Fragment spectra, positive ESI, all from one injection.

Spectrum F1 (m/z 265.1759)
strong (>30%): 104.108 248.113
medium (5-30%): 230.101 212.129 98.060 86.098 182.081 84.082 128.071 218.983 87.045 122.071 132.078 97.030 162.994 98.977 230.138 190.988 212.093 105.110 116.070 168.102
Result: Likely formula C11H24N2O5 ([M+H]+, ion C11H25N2O5+). This scan alone may not settle the call. Confidence 0.92. RT 0.2 min.
Peak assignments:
- m/z 84.082 C5H10N+ (C6H15NO5 lost)
- m/z 86.098 C5H12N+ (C6H13NO5 lost)
- m/z 87.045 C4H7O2+ (C7H18N2O3 lost)
- m/z 97.030 C5H5O2+ (C6H20N2O3 lost)
- m/z 98.060 C5H8NO+ (C6H17NO4 lost)
- m/z 104.108 C5H14NO+ (C6H11NO4 lost)
- m/z 116.070 C5H10NO2+ (C6H15NO3 lost)
- m/z 128.071 C6H10NO2+ (C5H15NO3 lost)
- m/z 168.102 C9H14NO2+ (C2H11NO3 lost)
- m/z 212.129 C11H18NO3+ (2 H2O + NH3 lost)
- m/z 230.138 C11H20NO4+ (H2O + NH3 lost)
Chance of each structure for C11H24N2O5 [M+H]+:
- 0.07 NCCCCCNCC(=O)C(O)C(O)C(O)CO (in silico)
- 0.05 NCCCCCNC(C=O)C(O)C(O)C(O)CO (in silico)
- 0.88 not listed

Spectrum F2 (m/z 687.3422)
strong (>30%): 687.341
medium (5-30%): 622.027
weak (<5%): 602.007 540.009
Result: The ion is C28H56NaO17+. Another ion of the same compound would help confirm this. RT 3.1 min.

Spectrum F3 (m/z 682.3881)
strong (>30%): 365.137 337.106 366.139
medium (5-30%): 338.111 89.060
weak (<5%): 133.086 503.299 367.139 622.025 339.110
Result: The ion is C28H60NO17+. Likely class: Organooxygen compounds. This scan alone may not settle the call. Confidence 0.91. RT 3.1 min.
Peak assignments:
- m/z 89.060 C4H9O2+

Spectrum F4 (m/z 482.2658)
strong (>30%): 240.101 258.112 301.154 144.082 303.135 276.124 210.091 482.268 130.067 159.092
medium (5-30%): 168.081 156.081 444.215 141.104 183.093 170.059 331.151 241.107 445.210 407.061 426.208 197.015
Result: Fragments with one fitting formula: 144.082 C10H10N+, 141.104 C7H13N2O+, 130.067 C9H8N+. Possible markers: 130.067 (indole methylene). RT 3.2 min.

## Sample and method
Sample origin: Homo sapiens
MS platform: maXis
Preparation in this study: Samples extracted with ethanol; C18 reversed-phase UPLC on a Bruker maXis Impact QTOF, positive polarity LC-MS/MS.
Material: feces
Clinical group: healthy late preterm infant
Method: C18 RP-UPLC maXis Impact positive mode
MassIVE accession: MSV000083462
